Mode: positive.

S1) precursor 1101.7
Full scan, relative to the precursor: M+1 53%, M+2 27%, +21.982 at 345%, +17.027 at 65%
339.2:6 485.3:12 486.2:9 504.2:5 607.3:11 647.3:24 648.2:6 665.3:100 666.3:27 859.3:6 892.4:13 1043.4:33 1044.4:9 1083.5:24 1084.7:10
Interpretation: [M+H]+ of C60H92N8O11; a weak lead is Aureobasidin A, CCC(C)C1NC(=O)C2CCCN2C(=O)C(Cc2ccccc2)N(C)C(=O)C(Cc2ccccc2)NC(=O)C(C(C)C)N(C)C(=O)C(C(C)CC)OC(=O)C(C(C)(C)O)N(C)C(=O)C(CC(C)C)NC(=O)C(C(C)C)N(C)C1=O or something close to it. A better scan would help confirm this. Estimated probability 0.52. Retention 32.4 min. CE 35.
Structure candidates for C60H92N8O11 [M+H]+, most likely first: Aureobasidin A, CCC(C)C1NC(=O)C2CCCN2C(=O)C(Cc2ccccc2)N(C)C(=O)C(Cc2ccccc2)NC(=O)C(C(C)C)N(C)C(=O)C(C(C)CC)OC(=O)C(C(C)(C)O)N(C)C(=O)C(CC(C)C)NC(=O)C(C(C)C)N(C)C1=O: 52%; CCC(C)C1OC(=O)C(C(C)(C)O)N(C)C(=O)C(CC(C)C)NC(=O)C(C(C)C)N(C)C(=O)C(CC(C)C)NC(=O)C2CCCN2C(=O)C(Cc2ccccc2)N(C)C(=O)C(Cc2ccccc2)NC(=O)C(C(C)C)N(C)C1=O: 3%; not listed: 45%

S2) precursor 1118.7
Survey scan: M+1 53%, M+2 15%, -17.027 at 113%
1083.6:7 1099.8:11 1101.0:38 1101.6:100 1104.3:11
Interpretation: Tentative composition C60H96N9O11+. This ion alone may not settle the call. Retention 32.4 min. CE 35.

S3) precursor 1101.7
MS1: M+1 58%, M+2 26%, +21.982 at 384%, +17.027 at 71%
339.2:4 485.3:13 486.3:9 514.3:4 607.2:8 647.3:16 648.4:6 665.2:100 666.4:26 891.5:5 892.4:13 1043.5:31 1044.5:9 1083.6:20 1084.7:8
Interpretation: [M+H]+ of C60H92N8O11; a weak lead is Aureobasidin A, CCC(C)C1NC(=O)C2CCCN2C(=O)C(Cc2ccccc2)N(C)C(=O)C(Cc2ccccc2)NC(=O)C(C(C)C)N(C)C(=O)C(C(C)CC)OC(=O)C(C(C)(C)O)N(C)C(=O)C(CC(C)C)NC(=O)C(C(C)C)N(C)C1=O or something close to it. A better scan would help confirm this. Estimated probability 0.52. Retention 32.4 min. CE 35.
Structure candidates for C60H92N8O11 [M+H]+, most likely first: Aureobasidin A, CCC(C)C1NC(=O)C2CCCN2C(=O)C(Cc2ccccc2)N(C)C(=O)C(Cc2ccccc2)NC(=O)C(C(C)C)N(C)C(=O)C(C(C)CC)OC(=O)C(C(C)(C)O)N(C)C(=O)C(CC(C)C)NC(=O)C(C(C)C)N(C)C1=O: 52%; CCC(C)C1OC(=O)C(C(C)(C)O)N(C)C(=O)C(CC(C)C)NC(=O)C(C(C)C)N(C)C(=O)C(CC(C)C)NC(=O)C2CCCN2C(=O)C(Cc2ccccc2)N(C)C(=O)C(Cc2ccccc2)NC(=O)C(C(C)C)N(C)C1=O: 5%; not listed: 43%

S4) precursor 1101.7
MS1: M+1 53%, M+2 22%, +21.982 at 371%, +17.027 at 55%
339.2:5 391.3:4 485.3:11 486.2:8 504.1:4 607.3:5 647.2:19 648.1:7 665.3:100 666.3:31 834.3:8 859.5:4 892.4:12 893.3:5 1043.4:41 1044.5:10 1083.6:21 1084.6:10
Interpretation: [M+H]+ of C60H92N8O11; a weak lead is Aureobasidin A, CCC(C)C1NC(=O)C2CCCN2C(=O)C(Cc2ccccc2)N(C)C(=O)C(Cc2ccccc2)NC(=O)C(C(C)C)N(C)C(=O)C(C(C)CC)OC(=O)C(C(C)(C)O)N(C)C(=O)C(CC(C)C)NC(=O)C(C(C)C)N(C)C1=O or something close to it. A better scan would help confirm this. Estimated probability 0.52. Retention 32.4 min. CE 35.
Structure candidates for C60H92N8O11 [M+H]+, most likely first: Aureobasidin A, CCC(C)C1NC(=O)C2CCCN2C(=O)C(Cc2ccccc2)N(C)C(=O)C(Cc2ccccc2)NC(=O)C(C(C)C)N(C)C(=O)C(C(C)CC)OC(=O)C(C(C)(C)O)N(C)C(=O)C(CC(C)C)NC(=O)C(C(C)C)N(C)C1=O: 52%; CCC(C)C1OC(=O)C(C(C)(C)O)N(C)C(=O)C(CC(C)C)NC(=O)C(C(C)C)N(C)C(=O)C(CC(C)C)NC(=O)C2CCCN2C(=O)C(Cc2ccccc2)N(C)C(=O)C(Cc2ccccc2)NC(=O)C(C(C)C)N(C)C1=O: 5%; not listed: 43%

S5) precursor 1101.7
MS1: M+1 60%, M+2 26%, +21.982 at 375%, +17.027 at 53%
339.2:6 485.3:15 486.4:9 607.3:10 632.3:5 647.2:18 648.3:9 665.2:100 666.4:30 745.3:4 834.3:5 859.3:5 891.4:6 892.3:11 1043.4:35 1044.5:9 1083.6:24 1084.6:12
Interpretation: [M+H]+ of C60H92N8O11; a weak lead is Aureobasidin A, CCC(C)C1NC(=O)C2CCCN2C(=O)C(Cc2ccccc2)N(C)C(=O)C(Cc2ccccc2)NC(=O)C(C(C)C)N(C)C(=O)C(C(C)CC)OC(=O)C(C(C)(C)O)N(C)C(=O)C(CC(C)C)NC(=O)C(C(C)C)N(C)C1=O or something close to it. A better scan would help confirm this. Estimated probability 0.52. Retention 32.5 min. CE 35.
Structure candidates for C60H92N8O11 [M+H]+, most likely first: Aureobasidin A, CCC(C)C1NC(=O)C2CCCN2C(=O)C(Cc2ccccc2)N(C)C(=O)C(Cc2ccccc2)NC(=O)C(C(C)C)N(C)C(=O)C(C(C)CC)OC(=O)C(C(C)(C)O)N(C)C(=O)C(CC(C)C)NC(=O)C(C(C)C)N(C)C1=O: 52%; CCC(C)C1OC(=O)C(C(C)(C)O)N(C)C(=O)C(CC(C)C)NC(=O)C(C(C)C)N(C)C(=O)C(CC(C)C)NC(=O)C2CCCN2C(=O)C(Cc2ccccc2)N(C)C(=O)C(Cc2ccccc2)NC(=O)C(C(C)C)N(C)C1=O: 5%; not listed: 43%

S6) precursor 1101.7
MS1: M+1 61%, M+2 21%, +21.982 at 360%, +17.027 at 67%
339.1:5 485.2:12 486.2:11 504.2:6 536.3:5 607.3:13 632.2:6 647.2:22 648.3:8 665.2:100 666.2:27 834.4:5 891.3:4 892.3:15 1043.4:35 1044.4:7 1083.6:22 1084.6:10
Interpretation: [M+H]+ of C60H92N8O11; a weak lead is Aureobasidin A, CCC(C)C1NC(=O)C2CCCN2C(=O)C(Cc2ccccc2)N(C)C(=O)C(Cc2ccccc2)NC(=O)C(C(C)C)N(C)C(=O)C(C(C)CC)OC(=O)C(C(C)(C)O)N(C)C(=O)C(CC(C)C)NC(=O)C(C(C)C)N(C)C1=O or something close to it. A better scan would help confirm this. Estimated probability 0.52. Retention 32.5 min. CE 35.
Structure candidates for C60H92N8O11 [M+H]+, most likely first: Aureobasidin A, CCC(C)C1NC(=O)C2CCCN2C(=O)C(Cc2ccccc2)N(C)C(=O)C(Cc2ccccc2)NC(=O)C(C(C)C)N(C)C(=O)C(C(C)CC)OC(=O)C(C(C)(C)O)N(C)C(=O)C(CC(C)C)NC(=O)C(C(C)C)N(C)C1=O: 52%; CCC(C)C1OC(=O)C(C(C)(C)O)N(C)C(=O)C(CC(C)C)NC(=O)C(C(C)C)N(C)C(=O)C(CC(C)C)NC(=O)C2CCCN2C(=O)C(Cc2ccccc2)N(C)C(=O)C(Cc2ccccc2)NC(=O)C(C(C)C)N(C)C1=O: 5%; not listed: 43%

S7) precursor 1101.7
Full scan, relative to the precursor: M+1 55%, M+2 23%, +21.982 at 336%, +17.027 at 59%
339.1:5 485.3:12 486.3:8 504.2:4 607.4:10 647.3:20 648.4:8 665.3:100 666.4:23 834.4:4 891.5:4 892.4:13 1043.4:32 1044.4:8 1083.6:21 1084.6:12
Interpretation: [M+H]+ of C60H92N8O11; a weak lead is Aureobasidin A, CCC(C)C1NC(=O)C2CCCN2C(=O)C(Cc2ccccc2)N(C)C(=O)C(Cc2ccccc2)NC(=O)C(C(C)C)N(C)C(=O)C(C(C)CC)OC(=O)C(C(C)(C)O)N(C)C(=O)C(CC(C)C)NC(=O)C(C(C)C)N(C)C1=O or something close to it. A better scan would help confirm this. Estimated probability 0.52. Retention 32.5 min. CE 35.
Structure candidates for C60H92N8O11 [M+H]+, most likely first: Aureobasidin A, CCC(C)C1NC(=O)C2CCCN2C(=O)C(Cc2ccccc2)N(C)C(=O)C(Cc2ccccc2)NC(=O)C(C(C)C)N(C)C(=O)C(C(C)CC)OC(=O)C(C(C)(C)O)N(C)C(=O)C(CC(C)C)NC(=O)C(C(C)C)N(C)C1=O: 52%; CCC(C)C1OC(=O)C(C(C)(C)O)N(C)C(=O)C(CC(C)C)NC(=O)C(C(C)C)N(C)C(=O)C(CC(C)C)NC(=O)C2CCCN2C(=O)C(Cc2ccccc2)N(C)C(=O)C(Cc2ccccc2)NC(=O)C(C(C)C)N(C)C1=O: 5%; not listed: 43%

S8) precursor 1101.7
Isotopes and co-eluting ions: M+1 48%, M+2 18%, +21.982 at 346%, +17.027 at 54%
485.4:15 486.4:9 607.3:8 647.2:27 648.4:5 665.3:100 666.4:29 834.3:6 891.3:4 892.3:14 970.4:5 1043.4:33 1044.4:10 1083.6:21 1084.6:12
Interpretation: [M+H]+ of C60H92N8O11; a weak lead is Aureobasidin A, CCC(C)C1NC(=O)C2CCCN2C(=O)C(Cc2ccccc2)N(C)C(=O)C(Cc2ccccc2)NC(=O)C(C(C)C)N(C)C(=O)C(C(C)CC)OC(=O)C(C(C)(C)O)N(C)C(=O)C(CC(C)C)NC(=O)C(C(C)C)N(C)C1=O or something close to it. A better scan would help confirm this. Estimated probability 0.52. Retention 32.5 min. CE 35.
Structure candidates for C60H92N8O11 [M+H]+, most likely first: Aureobasidin A, CCC(C)C1NC(=O)C2CCCN2C(=O)C(Cc2ccccc2)N(C)C(=O)C(Cc2ccccc2)NC(=O)C(C(C)C)N(C)C(=O)C(C(C)CC)OC(=O)C(C(C)(C)O)N(C)C(=O)C(CC(C)C)NC(=O)C(C(C)C)N(C)C1=O: 52%; CCC(C)C1OC(=O)C(C(C)(C)O)N(C)C(=O)C(CC(C)C)NC(=O)C(C(C)C)N(C)C(=O)C(CC(C)C)NC(=O)C2CCCN2C(=O)C(Cc2ccccc2)N(C)C(=O)C(Cc2ccccc2)NC(=O)C(C(C)C)N(C)C1=O: 5%; not listed: 43%

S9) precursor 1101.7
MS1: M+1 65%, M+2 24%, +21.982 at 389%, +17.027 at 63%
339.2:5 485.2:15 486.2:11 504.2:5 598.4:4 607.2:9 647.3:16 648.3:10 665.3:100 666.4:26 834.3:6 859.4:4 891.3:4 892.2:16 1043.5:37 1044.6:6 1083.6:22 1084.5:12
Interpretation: [M+H]+ of C60H92N8O11; a weak lead is Aureobasidin A, CCC(C)C1NC(=O)C2CCCN2C(=O)C(Cc2ccccc2)N(C)C(=O)C(Cc2ccccc2)NC(=O)C(C(C)C)N(C)C(=O)C(C(C)CC)OC(=O)C(C(C)(C)O)N(C)C(=O)C(CC(C)C)NC(=O)C(C(C)C)N(C)C1=O or something close to it. A better scan would help confirm this. Estimated probability 0.52. Retention 32.5 min. CE 35.
Structure candidates for C60H92N8O11 [M+H]+, most likely first: Aureobasidin A, CCC(C)C1NC(=O)C2CCCN2C(=O)C(Cc2ccccc2)N(C)C(=O)C(Cc2ccccc2)NC(=O)C(C(C)C)N(C)C(=O)C(C(C)CC)OC(=O)C(C(C)(C)O)N(C)C(=O)C(CC(C)C)NC(=O)C(C(C)C)N(C)C1=O: 52%; CCC(C)C1OC(=O)C(C(C)(C)O)N(C)C(=O)C(CC(C)C)NC(=O)C(C(C)C)N(C)C(=O)C(CC(C)C)NC(=O)C2CCCN2C(=O)C(Cc2ccccc2)N(C)C(=O)C(Cc2ccccc2)NC(=O)C(C(C)C)N(C)C1=O: 5%; not listed: 43%

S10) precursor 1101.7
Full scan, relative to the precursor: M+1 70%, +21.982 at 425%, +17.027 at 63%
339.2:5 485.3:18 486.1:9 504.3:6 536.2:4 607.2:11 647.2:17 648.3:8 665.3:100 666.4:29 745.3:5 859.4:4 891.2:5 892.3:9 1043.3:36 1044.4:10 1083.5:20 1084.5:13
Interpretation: [M+H]+ of C60H92N8O11; a weak lead is Aureobasidin A, CCC(C)C1NC(=O)C2CCCN2C(=O)C(Cc2ccccc2)N(C)C(=O)C(Cc2ccccc2)NC(=O)C(C(C)C)N(C)C(=O)C(C(C)CC)OC(=O)C(C(C)(C)O)N(C)C(=O)C(CC(C)C)NC(=O)C(C(C)C)N(C)C1=O or something close to it. A better scan would help confirm this. Estimated probability 0.52. Retention 32.5 min. CE 35.
Structure candidates for C60H92N8O11 [M+H]+, most likely first: Aureobasidin A, CCC(C)C1NC(=O)C2CCCN2C(=O)C(Cc2ccccc2)N(C)C(=O)C(Cc2ccccc2)NC(=O)C(C(C)C)N(C)C(=O)C(C(C)CC)OC(=O)C(C(C)(C)O)N(C)C(=O)C(CC(C)C)NC(=O)C(C(C)C)N(C)C1=O: 52%; CCC(C)C1OC(=O)C(C(C)(C)O)N(C)C(=O)C(CC(C)C)NC(=O)C(C(C)C)N(C)C(=O)C(CC(C)C)NC(=O)C2CCCN2C(=O)C(Cc2ccccc2)N(C)C(=O)C(Cc2ccccc2)NC(=O)C(C(C)C)N(C)C1=O: 5%; not listed: 43%

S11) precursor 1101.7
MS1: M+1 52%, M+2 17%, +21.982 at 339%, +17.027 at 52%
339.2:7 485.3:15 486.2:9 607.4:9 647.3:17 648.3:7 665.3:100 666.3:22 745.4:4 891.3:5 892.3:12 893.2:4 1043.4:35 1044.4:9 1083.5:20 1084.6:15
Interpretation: [M+H]+ of C60H92N8O11; a weak lead is Aureobasidin A, CCC(C)C1NC(=O)C2CCCN2C(=O)C(Cc2ccccc2)N(C)C(=O)C(Cc2ccccc2)NC(=O)C(C(C)C)N(C)C(=O)C(C(C)CC)OC(=O)C(C(C)(C)O)N(C)C(=O)C(CC(C)C)NC(=O)C(C(C)C)N(C)C1=O or something close to it. A better scan would help confirm this. Estimated probability 0.52. Retention 32.6 min. CE 35.
Structure candidates for C60H92N8O11 [M+H]+, most likely first: Aureobasidin A, CCC(C)C1NC(=O)C2CCCN2C(=O)C(Cc2ccccc2)N(C)C(=O)C(Cc2ccccc2)NC(=O)C(C(C)C)N(C)C(=O)C(C(C)CC)OC(=O)C(C(C)(C)O)N(C)C(=O)C(CC(C)C)NC(=O)C(C(C)C)N(C)C1=O: 52%; CCC(C)C1OC(=O)C(C(C)(C)O)N(C)C(=O)C(CC(C)C)NC(=O)C(C(C)C)N(C)C(=O)C(CC(C)C)NC(=O)C2CCCN2C(=O)C(Cc2ccccc2)N(C)C(=O)C(Cc2ccccc2)NC(=O)C(C(C)C)N(C)C1=O: 5%; not listed: 43%

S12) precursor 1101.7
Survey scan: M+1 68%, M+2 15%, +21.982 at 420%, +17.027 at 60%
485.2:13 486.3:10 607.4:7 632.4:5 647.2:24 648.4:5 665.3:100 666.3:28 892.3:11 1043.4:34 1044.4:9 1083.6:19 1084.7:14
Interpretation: [M+H]+ of C60H92N8O11; a weak lead is Aureobasidin A, CCC(C)C1NC(=O)C2CCCN2C(=O)C(Cc2ccccc2)N(C)C(=O)C(Cc2ccccc2)NC(=O)C(C(C)C)N(C)C(=O)C(C(C)CC)OC(=O)C(C(C)(C)O)N(C)C(=O)C(CC(C)C)NC(=O)C(C(C)C)N(C)C1=O or something close to it. A better scan would help confirm this. Estimated probability 0.52. Retention 32.6 min. CE 35.
Structure candidates for C60H92N8O11 [M+H]+, most likely first: Aureobasidin A, CCC(C)C1NC(=O)C2CCCN2C(=O)C(Cc2ccccc2)N(C)C(=O)C(Cc2ccccc2)NC(=O)C(C(C)C)N(C)C(=O)C(C(C)CC)OC(=O)C(C(C)(C)O)N(C)C(=O)C(CC(C)C)NC(=O)C(C(C)C)N(C)C1=O: 52%; CCC(C)C1OC(=O)C(C(C)(C)O)N(C)C(=O)C(CC(C)C)NC(=O)C(C(C)C)N(C)C(=O)C(CC(C)C)NC(=O)C2CCCN2C(=O)C(Cc2ccccc2)N(C)C(=O)C(Cc2ccccc2)NC(=O)C(C(C)C)N(C)C1=O: 5%; not listed: 43%

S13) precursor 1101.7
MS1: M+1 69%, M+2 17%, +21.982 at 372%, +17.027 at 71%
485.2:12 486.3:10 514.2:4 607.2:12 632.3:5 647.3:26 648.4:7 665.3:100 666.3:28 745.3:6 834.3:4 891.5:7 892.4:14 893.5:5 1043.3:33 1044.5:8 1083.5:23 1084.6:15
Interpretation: [M+H]+ of C60H92N8O11; a weak lead is Aureobasidin A, CCC(C)C1NC(=O)C2CCCN2C(=O)C(Cc2ccccc2)N(C)C(=O)C(Cc2ccccc2)NC(=O)C(C(C)C)N(C)C(=O)C(C(C)CC)OC(=O)C(C(C)(C)O)N(C)C(=O)C(CC(C)C)NC(=O)C(C(C)C)N(C)C1=O or something close to it. A better scan would help confirm this. Estimated probability 0.52. Retention 32.6 min. CE 35.
Structure candidates for C60H92N8O11 [M+H]+, most likely first: Aureobasidin A, CCC(C)C1NC(=O)C2CCCN2C(=O)C(Cc2ccccc2)N(C)C(=O)C(Cc2ccccc2)NC(=O)C(C(C)C)N(C)C(=O)C(C(C)CC)OC(=O)C(C(C)(C)O)N(C)C(=O)C(CC(C)C)NC(=O)C(C(C)C)N(C)C1=O: 52%; CCC(C)C1OC(=O)C(C(C)(C)O)N(C)C(=O)C(CC(C)C)NC(=O)C(C(C)C)N(C)C(=O)C(CC(C)C)NC(=O)C2CCCN2C(=O)C(Cc2ccccc2)N(C)C(=O)C(Cc2ccccc2)NC(=O)C(C(C)C)N(C)C1=O: 5%; not listed: 43%

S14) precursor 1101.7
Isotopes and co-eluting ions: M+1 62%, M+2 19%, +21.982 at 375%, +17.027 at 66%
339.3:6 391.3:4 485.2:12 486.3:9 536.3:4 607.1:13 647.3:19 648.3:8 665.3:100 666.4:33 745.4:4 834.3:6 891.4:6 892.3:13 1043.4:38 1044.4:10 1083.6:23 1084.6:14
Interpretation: [M+H]+ of C60H92N8O11; a weak lead is Aureobasidin A, CCC(C)C1NC(=O)C2CCCN2C(=O)C(Cc2ccccc2)N(C)C(=O)C(Cc2ccccc2)NC(=O)C(C(C)C)N(C)C(=O)C(C(C)CC)OC(=O)C(C(C)(C)O)N(C)C(=O)C(CC(C)C)NC(=O)C(C(C)C)N(C)C1=O or something close to it. A better scan would help confirm this. Estimated probability 0.52. Retention 32.6 min. CE 35.
Structure candidates for C60H92N8O11 [M+H]+, most likely first: Aureobasidin A, CCC(C)C1NC(=O)C2CCCN2C(=O)C(Cc2ccccc2)N(C)C(=O)C(Cc2ccccc2)NC(=O)C(C(C)C)N(C)C(=O)C(C(C)CC)OC(=O)C(C(C)(C)O)N(C)C(=O)C(CC(C)C)NC(=O)C(C(C)C)N(C)C1=O: 52%; CCC(C)C1OC(=O)C(C(C)(C)O)N(C)C(=O)C(CC(C)C)NC(=O)C(C(C)C)N(C)C(=O)C(CC(C)C)NC(=O)C2CCCN2C(=O)C(Cc2ccccc2)N(C)C(=O)C(Cc2ccccc2)NC(=O)C(C(C)C)N(C)C1=O: 5%; not listed: 43%

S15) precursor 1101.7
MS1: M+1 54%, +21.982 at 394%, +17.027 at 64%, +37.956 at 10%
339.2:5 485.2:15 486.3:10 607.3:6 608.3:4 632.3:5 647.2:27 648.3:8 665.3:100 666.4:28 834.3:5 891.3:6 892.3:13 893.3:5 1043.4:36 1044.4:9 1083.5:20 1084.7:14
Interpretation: [M+H]+ of C60H92N8O11; a weak lead is Aureobasidin A, CCC(C)C1NC(=O)C2CCCN2C(=O)C(Cc2ccccc2)N(C)C(=O)C(Cc2ccccc2)NC(=O)C(C(C)C)N(C)C(=O)C(C(C)CC)OC(=O)C(C(C)(C)O)N(C)C(=O)C(CC(C)C)NC(=O)C(C(C)C)N(C)C1=O or something close to it. A better scan would help confirm this. Estimated probability 0.52. Retention 32.6 min. CE 35.
Structure candidates for C60H92N8O11 [M+H]+, most likely first: Aureobasidin A, CCC(C)C1NC(=O)C2CCCN2C(=O)C(Cc2ccccc2)N(C)C(=O)C(Cc2ccccc2)NC(=O)C(C(C)C)N(C)C(=O)C(C(C)CC)OC(=O)C(C(C)(C)O)N(C)C(=O)C(CC(C)C)NC(=O)C(C(C)C)N(C)C1=O: 52%; CCC(C)C1OC(=O)C(C(C)(C)O)N(C)C(=O)C(CC(C)C)NC(=O)C(C(C)C)N(C)C(=O)C(CC(C)C)NC(=O)C2CCCN2C(=O)C(Cc2ccccc2)N(C)C(=O)C(Cc2ccccc2)NC(=O)C(C(C)C)N(C)C1=O: 5%; not listed: 43%

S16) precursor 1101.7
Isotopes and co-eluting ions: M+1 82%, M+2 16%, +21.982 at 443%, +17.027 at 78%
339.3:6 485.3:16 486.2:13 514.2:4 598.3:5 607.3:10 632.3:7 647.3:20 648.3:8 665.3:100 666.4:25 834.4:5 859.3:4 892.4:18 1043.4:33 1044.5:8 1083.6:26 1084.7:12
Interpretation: [M+H]+ of C60H92N8O11; a weak lead is Aureobasidin A, CCC(C)C1NC(=O)C2CCCN2C(=O)C(Cc2ccccc2)N(C)C(=O)C(Cc2ccccc2)NC(=O)C(C(C)C)N(C)C(=O)C(C(C)CC)OC(=O)C(C(C)(C)O)N(C)C(=O)C(CC(C)C)NC(=O)C(C(C)C)N(C)C1=O or something close to it. A better scan would help confirm this. Estimated probability 0.52. Retention 32.6 min. CE 35.
Structure candidates for C60H92N8O11 [M+H]+, most likely first: Aureobasidin A, CCC(C)C1NC(=O)C2CCCN2C(=O)C(Cc2ccccc2)N(C)C(=O)C(Cc2ccccc2)NC(=O)C(C(C)C)N(C)C(=O)C(C(C)CC)OC(=O)C(C(C)(C)O)N(C)C(=O)C(CC(C)C)NC(=O)C(C(C)C)N(C)C1=O: 52%; CCC(C)C1OC(=O)C(C(C)(C)O)N(C)C(=O)C(CC(C)C)NC(=O)C(C(C)C)N(C)C(=O)C(CC(C)C)NC(=O)C2CCCN2C(=O)C(Cc2ccccc2)N(C)C(=O)C(Cc2ccccc2)NC(=O)C(C(C)C)N(C)C1=O: 5%; not listed: 43%

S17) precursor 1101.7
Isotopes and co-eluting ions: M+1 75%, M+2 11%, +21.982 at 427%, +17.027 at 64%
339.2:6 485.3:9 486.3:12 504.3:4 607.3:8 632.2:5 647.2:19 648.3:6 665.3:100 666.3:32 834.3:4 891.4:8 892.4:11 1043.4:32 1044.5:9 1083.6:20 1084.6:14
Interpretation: [M+H]+ of C60H92N8O11; a weak lead is Aureobasidin A, CCC(C)C1NC(=O)C2CCCN2C(=O)C(Cc2ccccc2)N(C)C(=O)C(Cc2ccccc2)NC(=O)C(C(C)C)N(C)C(=O)C(C(C)CC)OC(=O)C(C(C)(C)O)N(C)C(=O)C(CC(C)C)NC(=O)C(C(C)C)N(C)C1=O or something close to it. A better scan would help confirm this. Estimated probability 0.52. Retention 32.6 min. CE 35.
Structure candidates for C60H92N8O11 [M+H]+, most likely first: Aureobasidin A, CCC(C)C1NC(=O)C2CCCN2C(=O)C(Cc2ccccc2)N(C)C(=O)C(Cc2ccccc2)NC(=O)C(C(C)C)N(C)C(=O)C(C(C)CC)OC(=O)C(C(C)(C)O)N(C)C(=O)C(CC(C)C)NC(=O)C(C(C)C)N(C)C1=O: 52%; CCC(C)C1OC(=O)C(C(C)(C)O)N(C)C(=O)C(CC(C)C)NC(=O)C(C(C)C)N(C)C(=O)C(CC(C)C)NC(=O)C2CCCN2C(=O)C(Cc2ccccc2)N(C)C(=O)C(Cc2ccccc2)NC(=O)C(C(C)C)N(C)C1=O: 5%; not listed: 43%

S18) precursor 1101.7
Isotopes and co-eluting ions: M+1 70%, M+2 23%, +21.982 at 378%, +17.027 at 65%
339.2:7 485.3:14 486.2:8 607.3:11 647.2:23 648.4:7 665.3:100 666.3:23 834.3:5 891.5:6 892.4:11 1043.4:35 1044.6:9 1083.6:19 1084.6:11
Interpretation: [M+H]+ of C60H92N8O11; a weak lead is Aureobasidin A, CCC(C)C1NC(=O)C2CCCN2C(=O)C(Cc2ccccc2)N(C)C(=O)C(Cc2ccccc2)NC(=O)C(C(C)C)N(C)C(=O)C(C(C)CC)OC(=O)C(C(C)(C)O)N(C)C(=O)C(CC(C)C)NC(=O)C(C(C)C)N(C)C1=O or something close to it. A better scan would help confirm this. Estimated probability 0.52. Retention 32.7 min. CE 35.
Structure candidates for C60H92N8O11 [M+H]+, most likely first: Aureobasidin A, CCC(C)C1NC(=O)C2CCCN2C(=O)C(Cc2ccccc2)N(C)C(=O)C(Cc2ccccc2)NC(=O)C(C(C)C)N(C)C(=O)C(C(C)CC)OC(=O)C(C(C)(C)O)N(C)C(=O)C(CC(C)C)NC(=O)C(C(C)C)N(C)C1=O: 52%; CCC(C)C1OC(=O)C(C(C)(C)O)N(C)C(=O)C(CC(C)C)NC(=O)C(C(C)C)N(C)C(=O)C(CC(C)C)NC(=O)C2CCCN2C(=O)C(Cc2ccccc2)N(C)C(=O)C(Cc2ccccc2)NC(=O)C(C(C)C)N(C)C1=O: 5%; not listed: 43%

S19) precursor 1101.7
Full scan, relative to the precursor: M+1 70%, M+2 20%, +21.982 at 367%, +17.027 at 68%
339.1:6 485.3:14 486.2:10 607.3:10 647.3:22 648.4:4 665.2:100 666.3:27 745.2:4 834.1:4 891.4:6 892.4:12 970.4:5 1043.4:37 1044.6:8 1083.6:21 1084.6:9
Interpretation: [M+H]+ of C60H92N8O11; a weak lead is Aureobasidin A, CCC(C)C1NC(=O)C2CCCN2C(=O)C(Cc2ccccc2)N(C)C(=O)C(Cc2ccccc2)NC(=O)C(C(C)C)N(C)C(=O)C(C(C)CC)OC(=O)C(C(C)(C)O)N(C)C(=O)C(CC(C)C)NC(=O)C(C(C)C)N(C)C1=O or something close to it. A better scan would help confirm this. Estimated probability 0.52. Retention 33.0 min. CE 35.
Structure candidates for C60H92N8O11 [M+H]+, most likely first: Aureobasidin A, CCC(C)C1NC(=O)C2CCCN2C(=O)C(Cc2ccccc2)N(C)C(=O)C(Cc2ccccc2)NC(=O)C(C(C)C)N(C)C(=O)C(C(C)CC)OC(=O)C(C(C)(C)O)N(C)C(=O)C(CC(C)C)NC(=O)C(C(C)C)N(C)C1=O: 52%; CCC(C)C1OC(=O)C(C(C)(C)O)N(C)C(=O)C(CC(C)C)NC(=O)C(C(C)C)N(C)C(=O)C(CC(C)C)NC(=O)C2CCCN2C(=O)C(Cc2ccccc2)N(C)C(=O)C(Cc2ccccc2)NC(=O)C(C(C)C)N(C)C1=O: 3%; not listed: 45%

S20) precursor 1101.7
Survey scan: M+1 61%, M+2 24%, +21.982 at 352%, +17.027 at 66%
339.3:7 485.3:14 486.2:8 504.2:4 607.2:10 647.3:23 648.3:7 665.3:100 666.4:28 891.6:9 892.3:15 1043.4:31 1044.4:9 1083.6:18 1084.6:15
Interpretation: [M+H]+ of C60H92N8O11; a weak lead is Aureobasidin A, CCC(C)C1NC(=O)C2CCCN2C(=O)C(Cc2ccccc2)N(C)C(=O)C(Cc2ccccc2)NC(=O)C(C(C)C)N(C)C(=O)C(C(C)CC)OC(=O)C(C(C)(C)O)N(C)C(=O)C(CC(C)C)NC(=O)C(C(C)C)N(C)C1=O or something close to it. A better scan would help confirm this. Estimated probability 0.52. Retention 33.0 min. CE 35.
Structure candidates for C60H92N8O11 [M+H]+, most likely first: Aureobasidin A, CCC(C)C1NC(=O)C2CCCN2C(=O)C(Cc2ccccc2)N(C)C(=O)C(Cc2ccccc2)NC(=O)C(C(C)C)N(C)C(=O)C(C(C)CC)OC(=O)C(C(C)(C)O)N(C)C(=O)C(CC(C)C)NC(=O)C(C(C)C)N(C)C1=O: 52%; CCC(C)C1OC(=O)C(C(C)(C)O)N(C)C(=O)C(CC(C)C)NC(=O)C(C(C)C)N(C)C(=O)C(CC(C)C)NC(=O)C2CCCN2C(=O)C(Cc2ccccc2)N(C)C(=O)C(Cc2ccccc2)NC(=O)C(C(C)C)N(C)C1=O: 3%; not listed: 45%

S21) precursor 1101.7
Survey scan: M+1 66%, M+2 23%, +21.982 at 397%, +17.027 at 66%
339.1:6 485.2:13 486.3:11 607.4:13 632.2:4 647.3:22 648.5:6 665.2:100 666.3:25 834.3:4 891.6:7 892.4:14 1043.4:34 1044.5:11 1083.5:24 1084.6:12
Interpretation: [M+H]+ of C60H92N8O11; a weak lead is Aureobasidin A, CCC(C)C1NC(=O)C2CCCN2C(=O)C(Cc2ccccc2)N(C)C(=O)C(Cc2ccccc2)NC(=O)C(C(C)C)N(C)C(=O)C(C(C)CC)OC(=O)C(C(C)(C)O)N(C)C(=O)C(CC(C)C)NC(=O)C(C(C)C)N(C)C1=O or something close to it. A better scan would help confirm this. Estimated probability 0.52. Retention 33.0 min. CE 35.
Structure candidates for C60H92N8O11 [M+H]+, most likely first: Aureobasidin A, CCC(C)C1NC(=O)C2CCCN2C(=O)C(Cc2ccccc2)N(C)C(=O)C(Cc2ccccc2)NC(=O)C(C(C)C)N(C)C(=O)C(C(C)CC)OC(=O)C(C(C)(C)O)N(C)C(=O)C(CC(C)C)NC(=O)C(C(C)C)N(C)C1=O: 52%; CCC(C)C1OC(=O)C(C(C)(C)O)N(C)C(=O)C(CC(C)C)NC(=O)C(C(C)C)N(C)C(=O)C(CC(C)C)NC(=O)C2CCCN2C(=O)C(Cc2ccccc2)N(C)C(=O)C(Cc2ccccc2)NC(=O)C(C(C)C)N(C)C1=O: 3%; not listed: 45%

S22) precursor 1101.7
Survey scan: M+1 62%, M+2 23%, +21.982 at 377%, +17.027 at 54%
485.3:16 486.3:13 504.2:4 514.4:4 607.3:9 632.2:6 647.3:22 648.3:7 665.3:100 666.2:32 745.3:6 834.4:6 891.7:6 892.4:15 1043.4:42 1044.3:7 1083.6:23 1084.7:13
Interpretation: [M+H]+ of C60H92N8O11; a weak lead is Aureobasidin A, CCC(C)C1NC(=O)C2CCCN2C(=O)C(Cc2ccccc2)N(C)C(=O)C(Cc2ccccc2)NC(=O)C(C(C)C)N(C)C(=O)C(C(C)CC)OC(=O)C(C(C)(C)O)N(C)C(=O)C(CC(C)C)NC(=O)C(C(C)C)N(C)C1=O or something close to it. A better scan would help confirm this. Estimated probability 0.52. Retention 33.0 min. CE 35.
Structure candidates for C60H92N8O11 [M+H]+, most likely first: Aureobasidin A, CCC(C)C1NC(=O)C2CCCN2C(=O)C(Cc2ccccc2)N(C)C(=O)C(Cc2ccccc2)NC(=O)C(C(C)C)N(C)C(=O)C(C(C)CC)OC(=O)C(C(C)(C)O)N(C)C(=O)C(CC(C)C)NC(=O)C(C(C)C)N(C)C1=O: 52%; CCC(C)C1OC(=O)C(C(C)(C)O)N(C)C(=O)C(CC(C)C)NC(=O)C(C(C)C)N(C)C(=O)C(CC(C)C)NC(=O)C2CCCN2C(=O)C(Cc2ccccc2)N(C)C(=O)C(Cc2ccccc2)NC(=O)C(C(C)C)N(C)C1=O: 3%; not listed: 45%

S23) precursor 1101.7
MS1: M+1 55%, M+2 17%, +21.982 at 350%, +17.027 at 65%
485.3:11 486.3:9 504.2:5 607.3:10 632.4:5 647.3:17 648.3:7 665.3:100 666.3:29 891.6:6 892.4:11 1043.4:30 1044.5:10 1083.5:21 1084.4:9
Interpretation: [M+H]+ of C60H92N8O11; a weak lead is Aureobasidin A, CCC(C)C1NC(=O)C2CCCN2C(=O)C(Cc2ccccc2)N(C)C(=O)C(Cc2ccccc2)NC(=O)C(C(C)C)N(C)C(=O)C(C(C)CC)OC(=O)C(C(C)(C)O)N(C)C(=O)C(CC(C)C)NC(=O)C(C(C)C)N(C)C1=O or something close to it. A better scan would help confirm this. Estimated probability 0.52. Retention 33.1 min. CE 35.
Structure candidates for C60H92N8O11 [M+H]+, most likely first: Aureobasidin A, CCC(C)C1NC(=O)C2CCCN2C(=O)C(Cc2ccccc2)N(C)C(=O)C(Cc2ccccc2)NC(=O)C(C(C)C)N(C)C(=O)C(C(C)CC)OC(=O)C(C(C)(C)O)N(C)C(=O)C(CC(C)C)NC(=O)C(C(C)C)N(C)C1=O: 52%; CCC(C)C1OC(=O)C(C(C)(C)O)N(C)C(=O)C(CC(C)C)NC(=O)C(C(C)C)N(C)C(=O)C(CC(C)C)NC(=O)C2CCCN2C(=O)C(Cc2ccccc2)N(C)C(=O)C(Cc2ccccc2)NC(=O)C(C(C)C)N(C)C1=O: 3%; not listed: 45%

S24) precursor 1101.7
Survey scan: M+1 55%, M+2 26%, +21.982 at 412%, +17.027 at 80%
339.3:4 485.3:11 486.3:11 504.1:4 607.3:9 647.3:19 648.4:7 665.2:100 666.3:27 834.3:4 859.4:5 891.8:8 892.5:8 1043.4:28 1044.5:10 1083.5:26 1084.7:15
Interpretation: [M+H]+ of C60H92N8O11; a weak lead is Aureobasidin A, CCC(C)C1NC(=O)C2CCCN2C(=O)C(Cc2ccccc2)N(C)C(=O)C(Cc2ccccc2)NC(=O)C(C(C)C)N(C)C(=O)C(C(C)CC)OC(=O)C(C(C)(C)O)N(C)C(=O)C(CC(C)C)NC(=O)C(C(C)C)N(C)C1=O or something close to it. A better scan would help confirm this. Estimated probability 0.52. Retention 33.1 min. CE 35.
Structure candidates for C60H92N8O11 [M+H]+, most likely first: Aureobasidin A, CCC(C)C1NC(=O)C2CCCN2C(=O)C(Cc2ccccc2)N(C)C(=O)C(Cc2ccccc2)NC(=O)C(C(C)C)N(C)C(=O)C(C(C)CC)OC(=O)C(C(C)(C)O)N(C)C(=O)C(CC(C)C)NC(=O)C(C(C)C)N(C)C1=O: 52%; CCC(C)C1OC(=O)C(C(C)(C)O)N(C)C(=O)C(CC(C)C)NC(=O)C(C(C)C)N(C)C(=O)C(CC(C)C)NC(=O)C2CCCN2C(=O)C(Cc2ccccc2)N(C)C(=O)C(Cc2ccccc2)NC(=O)C(C(C)C)N(C)C1=O: 3%; not listed: 45%

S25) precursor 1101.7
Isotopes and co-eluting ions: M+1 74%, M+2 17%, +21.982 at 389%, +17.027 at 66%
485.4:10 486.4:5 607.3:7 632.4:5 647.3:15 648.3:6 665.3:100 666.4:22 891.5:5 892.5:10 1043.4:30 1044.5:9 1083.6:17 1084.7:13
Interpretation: [M+H]+ of C60H92N8O11; a weak lead is Aureobasidin A, CCC(C)C1NC(=O)C2CCCN2C(=O)C(Cc2ccccc2)N(C)C(=O)C(Cc2ccccc2)NC(=O)C(C(C)C)N(C)C(=O)C(C(C)CC)OC(=O)C(C(C)(C)O)N(C)C(=O)C(CC(C)C)NC(=O)C(C(C)C)N(C)C1=O or something close to it. A better scan would help confirm this. Estimated probability 0.52. Retention 33.1 min. CE 35.
Structure candidates for C60H92N8O11 [M+H]+, most likely first: Aureobasidin A, CCC(C)C1NC(=O)C2CCCN2C(=O)C(Cc2ccccc2)N(C)C(=O)C(Cc2ccccc2)NC(=O)C(C(C)C)N(C)C(=O)C(C(C)CC)OC(=O)C(C(C)(C)O)N(C)C(=O)C(CC(C)C)NC(=O)C(C(C)C)N(C)C1=O: 52%; CCC(C)C1OC(=O)C(C(C)(C)O)N(C)C(=O)C(CC(C)C)NC(=O)C(C(C)C)N(C)C(=O)C(CC(C)C)NC(=O)C2CCCN2C(=O)C(Cc2ccccc2)N(C)C(=O)C(Cc2ccccc2)NC(=O)C(C(C)C)N(C)C1=O: 3%; not listed: 45%

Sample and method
MS platform: LTQ-FT (Thermo Fisher Scientific)
Sample metadata: blank injection
Title: Arabidopsis thaliana leaf metabolite analysis
